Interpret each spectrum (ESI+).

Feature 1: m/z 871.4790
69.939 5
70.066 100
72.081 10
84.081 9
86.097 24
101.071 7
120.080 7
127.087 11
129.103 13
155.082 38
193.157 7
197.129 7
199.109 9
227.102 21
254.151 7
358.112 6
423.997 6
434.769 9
Low-mass fragments fit 155.082 C7H11N2O2+, 129.103 C6H13N2O+, 127.087 C6H11N2O+, 101.071 C4H9N2O+, 86.097 C5H12N+, 84.081 C5H10N+, 72.081 C4H10N+, 70.066 C4H8N+. No confident formula. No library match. Observed at 2.5 min.

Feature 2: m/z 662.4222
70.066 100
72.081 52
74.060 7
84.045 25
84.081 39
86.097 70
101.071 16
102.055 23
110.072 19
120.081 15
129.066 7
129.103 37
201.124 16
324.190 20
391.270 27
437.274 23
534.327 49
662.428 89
Low-mass fragments fit 129.103 C6H13N2O+, 129.066 C5H9N2O2+, 120.081 C8H10N+, 110.072 C5H8N3+, 102.055 C4H8NO2+, 101.071 C4H9N2O+, 86.097 C5H12N+, 84.081 C5H10N+, 84.045 C4H6NO+, 74.060 C3H8NO+, 72.081 C4H10N+, 70.066 C4H8N+. No confident formula. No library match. Observed at 2.5 min.

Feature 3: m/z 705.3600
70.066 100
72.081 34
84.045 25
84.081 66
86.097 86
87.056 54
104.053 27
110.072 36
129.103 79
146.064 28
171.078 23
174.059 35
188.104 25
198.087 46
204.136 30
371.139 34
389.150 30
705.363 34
Low-mass fragments fit 129.103 C6H13N2O+, 110.072 C5H8N3+, 87.056 C3H7N2O+, 86.097 C5H12N+, 84.081 C5H10N+, 84.045 C4H6NO+, 72.081 C4H10N+, 70.066 C4H8N+. No confident formula. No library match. Observed at 2.5 min.

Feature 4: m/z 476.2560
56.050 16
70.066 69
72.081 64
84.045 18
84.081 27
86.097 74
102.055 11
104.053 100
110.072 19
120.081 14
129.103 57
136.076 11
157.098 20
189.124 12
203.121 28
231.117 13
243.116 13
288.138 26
Likely formula C20H37N5O6S ([M+H]+, ion C20H38N5O6S+). A better scan would help confirm this. Estimated probability 0.73. Observed at 2.6 min.
Peak assignments: 56.050 C3H6N+; 70.066 C4H8N+; 72.081 C4H10N+; 84.045 C4H6NO+; 84.081 C5H10N+; 86.097 C5H12N+; 102.055 C4H8NO2+; 104.053 C4H10NS+; 110.072 C5H8N3+; 120.081 C8H10N+; 129.103 C6H13N2O+; 136.076 C8H10NO+; 157.098 C7H13N2O2+; 189.124 C8H17N2O3+; 203.121 C9H19N2OS+; 243.116 C9H17N5OS+•; 288.138 C12H22N3O3S+
Structure candidates for C20H37N5O6S [M+H]+, most likely first: CCC(C)C(N)C(=O)NC(CC(N)=O)C(=O)NC(C(=O)NC(CCSC)C(=O)O)C(C)C (in silico): 0.10; not listed: 0.90

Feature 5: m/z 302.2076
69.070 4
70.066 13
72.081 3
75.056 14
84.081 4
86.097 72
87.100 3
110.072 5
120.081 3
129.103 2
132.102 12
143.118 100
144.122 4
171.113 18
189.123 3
[M+H]+ of C14H27N3O4; a weak lead is Gly-Leu-Ile, CCC(C)C(NC(=O)C(CC(C)C)NC(=O)CN)C(=O)O or something close to it. Estimated probability 0.50. Observed at 2.6 min.
Peak assignments: 70.066 C4H8N+; 75.056 C2H7N2O+; 86.097 C5H12N+; 110.072 C5H8N3+; 132.102 C6H14NO2+; 143.118 C7H15N2O+; 171.113 C8H15N2O2+
Structure candidates for C14H27N3O4 [M+H]+, most likely first: Gly-Ile-Ile, CCC(C)C(NC(=O)C(NC(=O)CN)C(C)CC)C(=O)O: 0.17; Gly-Leu-Ile, CCC(C)C(NC(=O)C(CC(C)C)NC(=O)CN)C(=O)O: 0.05; Gly-Ile-Leu, CCC(C)C(NC(=O)CN)C(=O)NC(CC(C)C)C(=O)O: 0.04; not listed: 0.74

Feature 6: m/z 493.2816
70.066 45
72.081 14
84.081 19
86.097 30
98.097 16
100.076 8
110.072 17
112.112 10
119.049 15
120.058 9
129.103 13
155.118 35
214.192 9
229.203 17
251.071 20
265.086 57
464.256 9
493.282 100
Best ion formula, uncertain: C28H37N4O4+. Estimated probability 0.50. Observed at 2.6 min.
Peak assignments: 70.066 C4H8N+; 72.081 C4H10N+; 84.081 C5H10N+; 86.097 C5H12N+; 98.097 C6H12N+; 100.076 C5H10NO+; 110.072 C5H8N3+; 112.112 C7H14N+; 119.049 C8H7O+; 120.058 C8H8O+•; 129.103 C6H13N2O+; 155.118 C8H15N2O+; 214.192 C11H24N3O+; 229.203 C11H25N4O+; 251.071 C16H11O3+; 265.086 C17H13O3+; 464.256 C27H34N3O4+ (CH3N lost); 493.282 precursor
Structure candidates for C28H36N4O4 [M+H]+, most likely first: O=C1C2c3cc(ccc3OC2c2ccc(O)cc2)C2CC(O)=NCCCN1CCCCNCCCN2: 0.21; not listed: 0.79

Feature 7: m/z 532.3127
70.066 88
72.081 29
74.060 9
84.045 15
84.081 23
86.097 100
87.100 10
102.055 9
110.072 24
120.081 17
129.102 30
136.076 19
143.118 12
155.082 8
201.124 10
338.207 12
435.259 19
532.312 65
Likely formula C25H43N5O6 ([M+Na]+, ion C25H43N5NaO6+). Estimated probability 0.74. Observed at 2.6 min.
Peak assignments: 70.066 C4H8N+; 72.081 C4H10N+; 74.060 C3H8NO+; 84.045 C4H6NO+; 84.081 C5H10N+; 86.097 C5H12N+; 102.055 C4H8NO2+; 110.072 C5H8N3+; 120.081 C8H10N+; 129.102 C6H13N2O+; 136.076 C8H10NO+; 143.118 C7H15N2O+; 155.082 C7H11N2O2+; 201.124 C9H17N2O3+; 532.312 precursor

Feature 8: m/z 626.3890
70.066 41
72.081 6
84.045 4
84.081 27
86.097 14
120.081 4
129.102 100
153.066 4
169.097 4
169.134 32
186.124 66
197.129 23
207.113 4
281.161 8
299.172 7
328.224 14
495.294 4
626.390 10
Likely formula C29H51N7O8 ([M+H]+, ion C29H52N7O8+). Estimated probability 0.74. Observed at 2.7 min.
Peak assignments: 70.066 C4H8N+; 72.081 C4H10N+; 84.081 C5H10N+; 86.097 C5H12N+; 120.081 C8H10N+; 129.102 C6H13N2O+; 169.097 C8H13N2O2+; 169.134 C9H17N2O+; 186.124 C8H16N3O2+; 197.129 C10H17N2O2+; 281.161 C13H21N4O3+; 299.172 C13H23N4O4+; 328.224 C16H30N3O4+; 495.294 C23H39N6O6+; 626.390 precursor

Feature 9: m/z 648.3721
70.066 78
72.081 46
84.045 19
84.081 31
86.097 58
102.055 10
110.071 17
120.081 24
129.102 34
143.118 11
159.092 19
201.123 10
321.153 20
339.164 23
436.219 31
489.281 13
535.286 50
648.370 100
Best ion formula, uncertain: C29H51N7NaO8+. Another ion of the same compound would help confirm this. Estimated probability 0.69. Observed at 2.7 min.
Peak assignments: 70.066 C4H8N+; 72.081 C4H10N+; 84.045 C4H6NO+; 84.081 C5H10N+; 86.097 C5H12N+; 102.055 C4H8NO2+; 110.071 C5H8N3+; 120.081 C8H10N+; 129.102 C6H13N2O+; 143.118 C7H15N2O+; 159.092 C10H11N2+; 201.123 C9H17N2O3+; 535.286 C23H40N6NaO7+; 648.370 precursor

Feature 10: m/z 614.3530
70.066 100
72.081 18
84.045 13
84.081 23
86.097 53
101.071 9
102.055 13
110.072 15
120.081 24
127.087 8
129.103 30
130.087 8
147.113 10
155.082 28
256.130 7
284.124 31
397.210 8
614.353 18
Best ion formula, uncertain: C27H48N7O9+. Estimated probability 0.70. Observed at 2.7 min.
Peak assignments: 70.066 C4H8N+; 72.081 C4H10N+; 84.045 C4H6NO+; 84.081 C5H10N+; 86.097 C5H12N+; 101.071 C4H9N2O+; 102.055 C4H8NO2+; 110.072 C5H8N3+; 120.081 C8H10N+; 127.087 C6H11N2O+; 129.103 C6H13N2O+; 130.087 C6H12NO2+; 147.113 C6H15N2O2+; 155.082 C7H11N2O2+; 284.124 C12H18N3O5+; 397.210 C18H29N4O6+; 614.353 precursor

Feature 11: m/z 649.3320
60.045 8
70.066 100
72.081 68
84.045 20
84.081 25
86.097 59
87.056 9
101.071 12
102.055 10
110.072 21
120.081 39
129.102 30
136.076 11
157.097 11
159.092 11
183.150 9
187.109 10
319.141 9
Likely formula C29H44N8O9 ([M+H]+, ion C29H45N8O9+). A better scan would help confirm this. Estimated probability 0.77. Observed at 2.7 min.
Peak assignments: 60.045 C2H6NO+; 70.066 C4H8N+; 72.081 C4H10N+; 84.045 C4H6NO+; 84.081 C5H10N+; 86.097 C5H12N+; 87.056 C3H7N2O+; 101.071 C4H9N2O+; 102.055 C4H8NO2+; 110.072 C5H8N3+; 120.081 C8H10N+; 129.102 C6H13N2O+; 136.076 C8H10NO+; 157.097 C7H13N2O2+; 159.092 C10H11N2+; 183.150 C10H19N2O+; 187.109 C8H15N2O3+

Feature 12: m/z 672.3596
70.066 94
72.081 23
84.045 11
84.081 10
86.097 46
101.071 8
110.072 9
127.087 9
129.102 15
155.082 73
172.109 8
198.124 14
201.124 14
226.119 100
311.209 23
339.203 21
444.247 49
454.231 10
Best ion formula, uncertain: C29H50N7O11+. Estimated probability 0.62. Observed at 2.7 min.
Peak assignments: 70.066 C4H8N+; 72.081 C4H10N+; 84.045 C4H6NO+; 84.081 C5H10N+; 86.097 C5H12N+; 101.071 C4H9N2O+; 110.072 C5H8N3+; 127.087 C6H11N2O+; 129.102 C6H13N2O+; 155.082 C7H11N2O2+; 172.109 C7H14N3O2+; 198.124 C9H16N3O2+; 201.124 C9H17N2O3+; 226.119 C10H16N3O3+; 311.209 C15H27N4O3+; 444.247 C19H34N5O7+

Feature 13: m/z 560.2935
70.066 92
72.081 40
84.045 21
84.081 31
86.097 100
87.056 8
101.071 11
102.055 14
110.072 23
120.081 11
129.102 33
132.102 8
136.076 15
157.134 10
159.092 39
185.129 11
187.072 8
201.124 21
Composition C24H42N5O10+; not identified further. A better scan would help confirm this. Estimated probability 0.94. Observed at 2.7 min.
Peak assignments: 70.066 C4H8N+; 72.081 C4H10N+; 84.045 C4H6NO+; 84.081 C5H10N+; 86.097 C5H12N+; 87.056 C3H7N2O+; 101.071 C4H9N2O+; 102.055 C4H8NO2+; 110.072 C5H8N3+; 120.081 C8H10N+; 129.102 C6H13N2O+; 132.102 C6H14NO2+; 136.076 C8H10NO+; 157.134 C8H17N2O+; 159.092 C10H11N2+; 185.129 C9H17N2O2+; 187.072 C7H11N2O4+; 201.124 C9H17N2O3+

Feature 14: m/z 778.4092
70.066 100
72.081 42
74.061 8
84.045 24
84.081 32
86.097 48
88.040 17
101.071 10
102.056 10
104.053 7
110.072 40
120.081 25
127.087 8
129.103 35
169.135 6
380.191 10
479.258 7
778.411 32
Low-mass fragments fit 169.135 C9H17N2O+, 129.103 C6H13N2O+, 127.087 C6H11N2O+, 120.081 C8H10N+, 102.056 C4H8NO2+, 101.071 C4H9N2O+, 88.040 C3H6NO2+, 86.097 C5H12N+, 84.081 C5H10N+, 84.045 C4H6NO+, 74.061 C3H8NO+, 72.081 C4H10N+, 70.066 C4H8N+. No confident formula. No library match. Observed at 2.8 min.

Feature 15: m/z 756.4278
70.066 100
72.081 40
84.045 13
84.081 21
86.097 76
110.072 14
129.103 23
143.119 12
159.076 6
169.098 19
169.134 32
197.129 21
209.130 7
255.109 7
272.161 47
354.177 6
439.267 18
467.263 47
Low-mass fragments fit 169.134 C9H17N2O+, 159.076 C6H11N2O3+, 143.119 C7H15N2O+, 129.103 C6H13N2O+, 110.072 C5H8N3+, 86.097 C5H12N+, 84.081 C5H10N+, 84.045 C4H6NO+, 72.081 C4H10N+, 70.066 C4H8N+. Tentative formulas, best first: C37H62N3O13+ 0.17. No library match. Observed at 2.8 min.

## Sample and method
Sample origin: Mus musculus
Mass spectrometer: Q Exactive
Study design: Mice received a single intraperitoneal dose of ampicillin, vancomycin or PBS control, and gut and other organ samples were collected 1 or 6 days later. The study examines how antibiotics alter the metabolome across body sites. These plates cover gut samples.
Material: duodenum
Method: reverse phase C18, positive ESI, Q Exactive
Extract: methanol-water (1:1)
Title: ABX 3D Mouse Plates 1-16
